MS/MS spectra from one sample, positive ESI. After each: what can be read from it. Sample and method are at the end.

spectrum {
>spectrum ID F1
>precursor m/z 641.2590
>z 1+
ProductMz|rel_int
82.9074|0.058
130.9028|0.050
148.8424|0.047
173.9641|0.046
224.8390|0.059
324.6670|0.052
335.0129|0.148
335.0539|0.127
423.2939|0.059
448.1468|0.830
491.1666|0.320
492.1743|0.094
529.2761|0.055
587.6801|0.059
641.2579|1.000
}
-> Ion formula probably C32H42NaO12+. A better scan would help confirm this. RT 6.0 min.

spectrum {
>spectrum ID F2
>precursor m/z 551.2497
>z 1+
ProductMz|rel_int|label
69.0340|0.106|C4H5O+
71.0495|0.020|
73.0290|0.035|
81.0339|0.078|C5H5O+
82.9116|0.021|
85.0289|0.365|C4H5O2+
87.0083|0.051|C3H3O3+
97.0288|0.113|C5H5O2+
99.0444|0.078|C5H7O2+
105.0186|0.165|C3H5O4+
109.0286|0.268|C6H5O2+
127.0390|0.577|C6H7O3+
129.0182|0.028|
135.0804|0.050|C9H11O+
135.1173|0.028|
145.0495|0.229|C6H9O4+
147.0290|0.042|C5H7O5+
159.0289|0.224|C6H7O5+
161.1320|0.023|
173.1322|0.154|C13H17+
213.0393|0.022|
219.1380|0.039|
231.0493|0.134|C9H11O7+
239.1792|0.049|C18H23+
257.1895|0.458|C18H25O+
285.1849|0.245|C19H25O2+
303.0499|0.393|C15H11O7+
303.1953|1.000|C19H27O3+
334.9912|0.056|
487.2314|0.040|C27H35O8+
}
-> Ion formula probably C28H39O11+. Another ion of the same compound would help confirm this. Estimated probability 0.50. RT 5.9 min.

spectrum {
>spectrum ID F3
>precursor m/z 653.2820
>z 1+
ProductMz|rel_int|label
120.1081|0.026|
181.7934|0.023|
195.1009|0.030|
240.1223|0.044|C12H18NO4+
251.1025|0.118|C12H15N2O4+
277.0815|0.587|C13H13N2O5+
277.1108|0.032|
284.9325|0.026|
414.1652|1.000|C21H24N3O6+
516.1963|0.037|
653.2860|0.054|C33H41N4O10+ (precursor)
}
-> Ion formula probably C33H41N4O10+. Another ion of the same compound would help confirm this. Estimated probability 0.61. RT 5.8 min.

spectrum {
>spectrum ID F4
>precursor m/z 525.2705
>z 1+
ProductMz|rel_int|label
67.0550|0.043|C5H7+
85.0288|0.092|C4H5O2+
85.0653|0.637|C5H9O+
95.0861|0.041|C7H11+
99.0807|0.844|C6H11O+
105.0183|0.090|C3H5O4+
107.0858|0.070|C8H11+
109.0286|0.077|C6H5O2+
109.1014|0.090|C8H13+
119.0856|0.094|C9H11+
121.1014|0.130|C9H13+
123.1171|0.069|C9H15+
125.0961|0.088|C8H13O+
127.0388|0.184|C6H7O3+
133.1009|0.074|C10H13+
137.0961|0.061|C9H13O+
139.1116|0.067|C9H15O+
145.0497|0.086|C6H9O4+
147.1164|0.146|C11H15+
151.1120|0.060|C10H15O+
159.0282|0.057|C6H7O5+
165.0906|0.060|C10H13O2+
165.1274|0.116|C11H17O+
171.1174|0.053|C13H15+
175.1482|0.046|C13H19+
179.1428|0.091|C12H19O+
185.1325|0.047|C14H17+
199.1481|0.085|C15H19+
201.1635|0.119|C15H21+
203.1431|0.056|C14H19O+
231.0496|0.069|C9H11O7+
241.1943|0.087|C18H25+
259.2052|1.000|C18H27O+
277.2161|0.078|C18H29O2+
421.2173|0.048|
525.2714|0.274|C27H41O10+ (precursor)
}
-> Ion formula probably C27H41O10+. A better scan would help confirm this. Estimated probability 0.73. RT 5.7 min.

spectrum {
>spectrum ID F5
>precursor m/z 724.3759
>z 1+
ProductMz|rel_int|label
181.1220|0.067|C11H17O2+
191.1067|0.102|C12H15O2+
209.1170|0.067|C12H17O3+
227.1275|0.262|C12H19O4+
283.1536|1.000|C15H23O5+
301.1642|0.309|C15H25O6+
491.2610|0.021|
509.2740|0.635|
527.2838|0.292|C27H43O10+
}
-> Likely formula C33H54O16 ([M+NH4]+, ion C33H58NO16+). A better scan would help confirm this. Estimated probability 0.78. RT 5.8 min.

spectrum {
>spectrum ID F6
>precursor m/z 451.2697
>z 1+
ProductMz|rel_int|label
69.0340|0.029|
85.0289|0.141|C4H5O2+
97.0287|0.030|
127.0391|0.067|C6H7O3+
135.0804|0.112|C9H11O+
145.0491|0.057|C6H9O4+
149.1323|0.026|
187.1479|0.091|C14H19+
205.1587|0.082|C14H21O+
253.1949|0.039|
271.2054|0.126|C19H27O+
289.2158|1.000|C19H29O2+
}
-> Ion formula probably C25H39O7+. Estimated probability 0.62. RT 5.7 min.

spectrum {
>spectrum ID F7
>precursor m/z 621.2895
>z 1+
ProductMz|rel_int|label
74.9282|0.036|
82.9135|0.042|
82.9608|0.030|
105.0775|0.035|
163.1333|0.038|C8H19O3+
262.0905|0.040|
317.0835|0.620|C11H18NaO9+
327.1910|0.086|
334.9642|0.132|
335.0031|0.064|
621.2867|1.000|C30H46NaO12+ (precursor)
}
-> Ion formula probably C30H46NaO12+. A better scan would help confirm this. Estimated probability 0.72. RT 5.7 min.

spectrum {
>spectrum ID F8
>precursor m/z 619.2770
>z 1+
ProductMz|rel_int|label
122.0965|1.000|C8H12N+
124.1123|0.023|
150.0914|0.115|C9H12NO+
164.0703|0.069|C9H10NO2+
181.0968|0.133|C9H13N2O2+
191.0813|0.085|C10H11N2O2+
204.1017|0.027|
248.0921|0.031|
261.0864|0.121|C13H13N2O4+
272.0916|0.032|
305.1124|0.054|C15H17N2O5+
307.1289|0.070|C15H19N2O5+
333.1075|0.033|
335.0168|0.026|
398.1710|0.071|C21H24N3O5+
428.2172|0.060|C23H30N3O5+
436.1863|0.030|
438.2024|0.045|C24H28N3O5+
454.1970|0.035|
456.2129|0.050|C24H30N3O6+
464.1816|0.066|C25H26N3O6+
470.1924|0.131|C24H28N3O7+
527.2659|0.035|
555.2592|0.029|
573.2706|0.024|
591.2808|0.040|C32H39N4O7+
601.2648|0.063|C33H37N4O7+
619.2770|0.055|C33H39N4O8+ (precursor)
}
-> Likely formula C33H38N4O8 ([M+H]+, ion C33H39N4O8+). Estimated probability 0.78. RT 6.1 min.

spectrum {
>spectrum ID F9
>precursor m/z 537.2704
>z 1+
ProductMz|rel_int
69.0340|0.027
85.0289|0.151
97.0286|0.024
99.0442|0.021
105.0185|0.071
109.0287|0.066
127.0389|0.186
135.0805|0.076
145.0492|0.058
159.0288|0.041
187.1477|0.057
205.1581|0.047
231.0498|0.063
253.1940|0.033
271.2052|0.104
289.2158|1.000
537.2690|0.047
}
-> Ranked ion formulas (unconfirmed): C28H41O10+ (score 0.46, explains 85%). By mass alone: 145.0492 C6H9O4+, 135.0805 C9H11O+, 127.0389 C6H7O3+, 109.0287 C6H5O2+, 105.0185 C3H5O4+, 85.0289 C4H5O2+. RT 6.0 min.

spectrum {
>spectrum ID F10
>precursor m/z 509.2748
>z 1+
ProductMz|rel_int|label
67.0549|0.057|C5H7+
109.1013|0.147|C8H13+
111.0441|0.293|C6H7O2+
121.1009|0.041|C9H13+
131.0856|0.047|C10H11+
135.1169|0.098|C10H15+
145.1009|0.069|C11H13+
147.1169|0.035|
149.0961|0.048|C10H13O+
153.1272|0.255|C10H17O+
163.1116|0.364|C11H15O+
173.0964|0.100|C12H13O+
181.1222|0.635|C11H17O2+
191.1064|0.614|C12H15O2+
203.0525|0.048|
209.1166|0.145|C12H17O3+
227.1277|0.817|C12H19O4+
283.1535|1.000|C15H23O5+
334.9980|0.100|
335.0354|0.086|
363.8235|0.044|
397.3141|0.041|
429.2587|0.043|
509.2740|0.954|C27H41O9+ (precursor)
}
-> Ion formula probably C27H41O9+. A better scan would help confirm this. Estimated probability 0.78. RT 5.8 min.

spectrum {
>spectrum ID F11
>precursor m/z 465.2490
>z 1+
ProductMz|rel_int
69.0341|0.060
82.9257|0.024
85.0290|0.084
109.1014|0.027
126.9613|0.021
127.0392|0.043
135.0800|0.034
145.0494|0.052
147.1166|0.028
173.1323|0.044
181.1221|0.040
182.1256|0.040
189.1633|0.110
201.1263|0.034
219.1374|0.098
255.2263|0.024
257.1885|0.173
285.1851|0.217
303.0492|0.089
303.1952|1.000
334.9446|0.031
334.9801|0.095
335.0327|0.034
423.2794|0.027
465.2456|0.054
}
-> Ranked ion formulas (unconfirmed): C25H37O8+ (score 0.36, explains 60%). Losses from the precursor: C6H10O5 to 303.1952, C6H12O6 to 285.1851. By mass alone: 145.0494 C6H9O4+. RT 5.7 min.

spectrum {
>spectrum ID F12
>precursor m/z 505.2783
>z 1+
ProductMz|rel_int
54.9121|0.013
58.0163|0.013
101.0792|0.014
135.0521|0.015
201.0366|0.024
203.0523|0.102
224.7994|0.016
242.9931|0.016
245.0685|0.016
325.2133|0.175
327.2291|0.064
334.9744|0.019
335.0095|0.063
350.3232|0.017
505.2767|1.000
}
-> The ion is C28H41O8+. A better scan would help confirm this. RT 5.9 min.

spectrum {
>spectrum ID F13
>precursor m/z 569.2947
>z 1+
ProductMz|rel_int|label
66.9057|0.029|
82.9174|0.038|
121.0009|0.029|
151.1101|0.028|
224.8052|0.035|
334.9719|0.045|
335.0134|0.118|
335.0795|0.031|
407.2401|1.000|C21H36NaO6+
423.2870|0.035|
434.9334|0.029|
550.7068|0.033|
569.2928|0.672|C27H46NaO11+ (precursor)
}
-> Ion formula probably C27H46NaO11+. A better scan would help confirm this. Estimated probability 0.69. RT 5.9 min.

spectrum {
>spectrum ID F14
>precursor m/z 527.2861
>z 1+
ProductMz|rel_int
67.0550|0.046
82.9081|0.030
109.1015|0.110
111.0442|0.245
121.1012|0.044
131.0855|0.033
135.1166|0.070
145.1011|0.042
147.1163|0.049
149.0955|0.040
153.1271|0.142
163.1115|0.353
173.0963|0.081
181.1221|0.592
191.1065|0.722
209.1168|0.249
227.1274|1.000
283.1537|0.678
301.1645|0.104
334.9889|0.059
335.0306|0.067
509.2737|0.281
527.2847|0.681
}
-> Ranked ion formulas (unconfirmed): C27H43O10+ (score 0.82, explains 87%); C28H39N4O6+ (score 0.18, explains 81%). Assuming C27H43O10+: main product ions: 509.2737 C27H41O9+, 301.1645 C15H25O6+, 283.1537 C15H23O5+, 227.1274 C12H19O4+, 209.1168 C12H17O3+, 191.1065 C12H15O2+, 181.1221 C11H17O2+, 173.0963 C12H13O+, 163.1115 C11H15O+, 153.1271 C10H17O+, 149.0955 C10H13O+, 147.1163 C11H15+, 145.1011 C11H13+, 135.1166 C10H15+, 121.1012 C9H13+, 111.0442 C6H7O2+, 109.1015 C8H13+, 67.0550 C5H7+. RT 5.8 min.

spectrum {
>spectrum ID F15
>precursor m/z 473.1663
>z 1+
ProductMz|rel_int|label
73.0289|0.027|
81.0339|0.038|
81.0705|0.044|C6H9+
82.9073|0.022|
85.0287|0.205|C4H5O2+
93.0703|0.022|
97.0290|0.053|C5H5O2+
99.0446|0.035|
99.0802|0.026|
105.0185|0.083|C3H5O4+
109.0285|0.059|C6H5O2+
127.0389|0.207|C6H7O3+
129.0183|0.037|
145.0494|0.094|C6H9O4+
147.0286|0.026|
147.1164|0.031|
159.0284|0.074|C6H7O5+
165.0907|0.153|C10H13O2+
189.1284|0.027|
193.1233|0.037|
196.2008|0.028|
217.0505|0.048|C12H9O4+
225.1118|1.000|C12H17O4+
231.0483|0.034|
235.0593|0.039|
249.1118|0.225|C14H17O4+
258.9242|0.024|
263.1278|0.034|
267.1222|0.225|C14H19O5+
291.1223|0.190|C16H19O5+
315.1212|0.179|
333.1333|0.177|C18H21O6+
334.9809|0.057|
335.0199|0.056|
335.0988|0.037|
423.2774|0.032|
}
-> Likely formula C21H28O12 ([M+H]+, ion C21H29O12+). Likely class: Organooxygen compounds. A better scan would help confirm this. Estimated probability 0.85. RT 5.9 min.

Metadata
Organism or sample type: Dryopteris
MS platform: Orbitrap Fusion
Material: leaf
Setting: botanical garden, adult live plants
Study: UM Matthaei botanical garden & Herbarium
Tags: Plant peptides
